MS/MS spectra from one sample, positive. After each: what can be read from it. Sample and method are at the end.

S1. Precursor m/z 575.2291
133.0823:10%
157.0801:9%
177.1141:8%
184.1271:10%
194.0190:10%
207.0287:8% C10H7O5+
291.0246:7%
298.8427:10%
299.1103:100%
300.1095:14%
300.1879:10%
317.9792:11%
356.9250:12%
369.9962:7%
395.3521:11%
470.8847:7%
500.4847:7%
553.5070:7%
Assignment: [2M+Na]+ of C12H20O7; best candidate, uncertain: Triethyl citrate, CCOC(=O)CC(O)(CC(=O)OCC)C(=O)OCC. This ion alone may not settle the call. Estimated probability 0.58. Retention 3.8 min.

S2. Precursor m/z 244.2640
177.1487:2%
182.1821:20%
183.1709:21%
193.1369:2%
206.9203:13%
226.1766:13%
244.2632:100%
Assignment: Tentative composition C15H34NO+. Retention 5.1 min.

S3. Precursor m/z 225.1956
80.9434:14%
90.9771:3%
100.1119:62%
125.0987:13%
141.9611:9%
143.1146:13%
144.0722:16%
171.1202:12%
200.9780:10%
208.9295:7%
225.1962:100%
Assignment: [M+H]+ of C13H24N2O; best candidate, uncertain: Dicyclohexylurea, O=C(NC1CCCCC1)NC1CCCCC1. Retention 4.7 min.

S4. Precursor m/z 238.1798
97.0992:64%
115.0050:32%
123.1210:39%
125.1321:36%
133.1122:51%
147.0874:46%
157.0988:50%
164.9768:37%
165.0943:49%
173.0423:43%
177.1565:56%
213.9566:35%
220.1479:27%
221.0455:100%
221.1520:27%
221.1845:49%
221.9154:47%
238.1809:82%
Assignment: Tentative composition C14H24NO2+. This ion alone may not settle the call. Much of the strong signal is not assigned to this ion. Retention 5.6 min.

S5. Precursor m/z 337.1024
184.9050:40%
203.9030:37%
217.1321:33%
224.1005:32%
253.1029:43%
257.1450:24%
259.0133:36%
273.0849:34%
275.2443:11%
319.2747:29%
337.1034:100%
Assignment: Mass differences fit CH2O2 + H2O to 273.0849, SO3 to 257.1450. No confident formula. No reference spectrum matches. Retention 6.4 min.

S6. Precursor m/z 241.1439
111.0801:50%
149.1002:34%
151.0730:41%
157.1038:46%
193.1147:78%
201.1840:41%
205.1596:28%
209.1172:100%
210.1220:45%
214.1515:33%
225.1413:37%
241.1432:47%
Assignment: Composition C13H21O4+; not identified further. This ion alone may not settle the call. Much of the strong signal is not assigned to this ion. Retention 4.4 min.

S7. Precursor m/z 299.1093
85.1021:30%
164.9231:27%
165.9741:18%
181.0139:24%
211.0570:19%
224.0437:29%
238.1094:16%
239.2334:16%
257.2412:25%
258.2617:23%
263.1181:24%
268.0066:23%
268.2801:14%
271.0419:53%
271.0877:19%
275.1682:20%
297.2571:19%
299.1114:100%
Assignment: By mass alone: 85.1021 C6H13+. No confident formula. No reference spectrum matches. Retention 4.6 min.

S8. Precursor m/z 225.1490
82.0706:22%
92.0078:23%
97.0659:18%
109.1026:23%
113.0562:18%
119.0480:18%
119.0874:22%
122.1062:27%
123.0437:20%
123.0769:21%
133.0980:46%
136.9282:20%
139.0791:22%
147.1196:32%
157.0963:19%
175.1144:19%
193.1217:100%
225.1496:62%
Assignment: Composition C13H21O3+; not identified further. Much of the strong signal is not assigned to this ion. Retention 4.4 min.

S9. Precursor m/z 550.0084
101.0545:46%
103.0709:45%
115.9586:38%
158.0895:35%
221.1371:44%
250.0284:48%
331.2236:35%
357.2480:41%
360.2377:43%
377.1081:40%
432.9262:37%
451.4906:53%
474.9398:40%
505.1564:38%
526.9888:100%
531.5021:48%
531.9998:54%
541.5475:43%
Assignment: Mass differences fit H2O to 531.9998. No confident formula. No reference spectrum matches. Retention 4.7 min.

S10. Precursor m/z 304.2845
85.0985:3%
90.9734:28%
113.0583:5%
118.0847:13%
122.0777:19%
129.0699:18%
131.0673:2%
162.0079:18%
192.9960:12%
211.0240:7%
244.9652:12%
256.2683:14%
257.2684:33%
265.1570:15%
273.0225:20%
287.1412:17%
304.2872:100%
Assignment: By mass alone: 118.0847 C5H12NO2+. No confident formula. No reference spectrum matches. Retention 5.2 min.

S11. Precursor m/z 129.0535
83.0479:45% C5H7O+ (CH2O2 lost)
97.9886:48%
101.0599:37% C5H9O2+ (CO lost)
111.0435:100% C6H7O2+ (H2O lost)
Assignment: Likely formula C6H8O3 ([M+H]+, ion C6H9O3+). A better scan would help confirm this. Estimated probability 0.77. Retention 5.5 min.

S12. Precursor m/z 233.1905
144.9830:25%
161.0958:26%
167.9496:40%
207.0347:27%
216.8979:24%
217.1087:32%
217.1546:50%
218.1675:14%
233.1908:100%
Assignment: Tentative composition C16H25O+. A better scan would help confirm this. Much of the strong signal is not assigned to this ion. Retention 5.7 min.

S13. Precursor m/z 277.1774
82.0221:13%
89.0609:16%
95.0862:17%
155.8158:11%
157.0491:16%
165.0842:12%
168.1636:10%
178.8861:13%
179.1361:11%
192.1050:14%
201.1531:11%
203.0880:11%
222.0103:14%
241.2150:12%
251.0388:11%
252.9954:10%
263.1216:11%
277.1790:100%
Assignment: Tentative composition C15H26NaO3+. This ion alone may not settle the call. Retention 6.0 min.

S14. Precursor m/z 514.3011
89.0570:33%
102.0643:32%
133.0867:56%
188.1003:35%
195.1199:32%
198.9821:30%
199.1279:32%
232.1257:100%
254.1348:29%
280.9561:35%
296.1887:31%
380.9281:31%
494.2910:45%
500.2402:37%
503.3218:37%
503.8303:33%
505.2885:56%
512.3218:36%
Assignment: Mass differences fit HF to 494.2910. No confident formula. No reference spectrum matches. Retention 3.5 min.

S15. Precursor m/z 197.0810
81.0365:12%
140.9468:6%
157.9570:6%
165.0546:100% C9H9O3+ (CH4O lost)
165.0804:8%
165.1964:4%
166.0572:20%
168.0602:8%
169.8950:8%
174.9802:7%
179.0884:7%
179.1119:6%
182.0505:13%
183.0577:7%
197.0801:83% precursor
Assignment: Tentative composition C10H13O4+. Estimated probability 0.79. Retention 4.5 min.
Possible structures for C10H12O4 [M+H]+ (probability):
methyl 4,6-dihydroxy-2,3-dimethylbenzoate, COC(=O)c1c(O)cc(O)c(C)c1C (0.05)
Sparassol, COC(=O)c1c(C)cc(OC)cc1O (0.03)
methyl 2,3-dihydroxy-4,6-dimethylbenzoate, COC(=O)c1c(C)cc(C)c(O)c1O (0.03)
none of these (0.89)

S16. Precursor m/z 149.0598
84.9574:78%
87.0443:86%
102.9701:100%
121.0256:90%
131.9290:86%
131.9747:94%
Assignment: Tentative composition C9H9O2+. The call may need more than this one scan. Much of the strong signal is not assigned to this ion. Retention 1.4 min.

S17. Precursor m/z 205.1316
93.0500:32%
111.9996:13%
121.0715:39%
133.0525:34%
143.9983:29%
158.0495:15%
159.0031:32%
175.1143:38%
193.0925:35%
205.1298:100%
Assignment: Tentative composition C10H18N2NaO+. This ion alone may not settle the call. Much of the strong signal is not assigned to this ion. Retention 3.9 min.

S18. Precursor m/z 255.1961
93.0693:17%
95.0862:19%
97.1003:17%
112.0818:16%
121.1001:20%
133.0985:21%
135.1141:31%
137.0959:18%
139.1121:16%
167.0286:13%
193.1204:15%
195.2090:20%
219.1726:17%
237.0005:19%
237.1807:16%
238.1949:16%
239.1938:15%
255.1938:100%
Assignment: Tentative composition C15H27O3+. Retention 6.0 min.

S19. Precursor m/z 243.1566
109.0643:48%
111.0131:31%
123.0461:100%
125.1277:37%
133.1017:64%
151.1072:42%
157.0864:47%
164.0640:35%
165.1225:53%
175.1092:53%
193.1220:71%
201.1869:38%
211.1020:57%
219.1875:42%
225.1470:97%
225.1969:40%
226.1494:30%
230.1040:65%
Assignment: Mass differences fit H2O to 225.1470. By mass alone: 165.1225 C6H17N2O3+. No confident formula. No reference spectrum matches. Retention 4.4 min.

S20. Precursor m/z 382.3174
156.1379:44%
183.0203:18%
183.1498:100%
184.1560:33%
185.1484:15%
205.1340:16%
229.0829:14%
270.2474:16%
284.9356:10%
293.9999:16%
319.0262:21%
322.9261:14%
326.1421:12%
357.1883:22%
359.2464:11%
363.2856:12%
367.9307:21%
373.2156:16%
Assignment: Tentative composition C20H40N5O2+. This ion alone may not settle the call. Retention 3.4 min.

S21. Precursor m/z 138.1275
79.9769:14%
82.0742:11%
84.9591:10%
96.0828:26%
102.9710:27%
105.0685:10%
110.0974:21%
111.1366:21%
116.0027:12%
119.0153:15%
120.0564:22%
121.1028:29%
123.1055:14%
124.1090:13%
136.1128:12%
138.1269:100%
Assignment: Likely formula C9H15N ([M+H]+, ion C9H16N+). Retention 4.9 min.

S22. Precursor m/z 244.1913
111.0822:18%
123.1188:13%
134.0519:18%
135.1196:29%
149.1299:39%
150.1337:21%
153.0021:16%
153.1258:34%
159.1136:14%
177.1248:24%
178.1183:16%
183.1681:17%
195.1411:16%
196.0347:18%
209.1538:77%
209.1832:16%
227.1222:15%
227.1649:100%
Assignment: Composition C13H26NO3+; not identified further. Much of the strong signal is not assigned to this ion. Retention 5.4 min.

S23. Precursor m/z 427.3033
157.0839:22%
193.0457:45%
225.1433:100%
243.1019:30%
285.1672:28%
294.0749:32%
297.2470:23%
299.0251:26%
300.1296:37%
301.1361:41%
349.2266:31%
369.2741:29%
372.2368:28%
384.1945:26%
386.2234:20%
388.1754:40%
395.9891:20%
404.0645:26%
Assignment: Composition C22H44NaO6+; not identified further. This ion alone may not settle the call. Much of the strong signal is not assigned to this ion. Retention 5.2 min.

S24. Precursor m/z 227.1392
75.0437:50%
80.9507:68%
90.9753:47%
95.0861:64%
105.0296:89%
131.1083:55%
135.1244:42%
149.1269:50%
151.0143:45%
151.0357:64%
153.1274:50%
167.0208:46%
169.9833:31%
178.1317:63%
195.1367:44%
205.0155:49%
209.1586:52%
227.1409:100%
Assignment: By mass alone: 149.1269 C6H17N2O2+, 95.0861 C7H11+, 75.0437 C3H7O2+. No confident formula. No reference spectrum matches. Retention 6.3 min.

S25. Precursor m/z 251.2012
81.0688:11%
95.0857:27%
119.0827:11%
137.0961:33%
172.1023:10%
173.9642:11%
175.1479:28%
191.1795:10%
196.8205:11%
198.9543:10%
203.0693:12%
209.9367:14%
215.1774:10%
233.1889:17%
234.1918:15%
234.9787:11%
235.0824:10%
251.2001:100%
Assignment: Composition C16H27O2+; not identified further. Retention 5.9 min.

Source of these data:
Organism listed for the study: Homo sapiens
Acquired on: maXis
Material: personal beauty product
Method: UPLC-Q-TOF maXis positive mode
Study: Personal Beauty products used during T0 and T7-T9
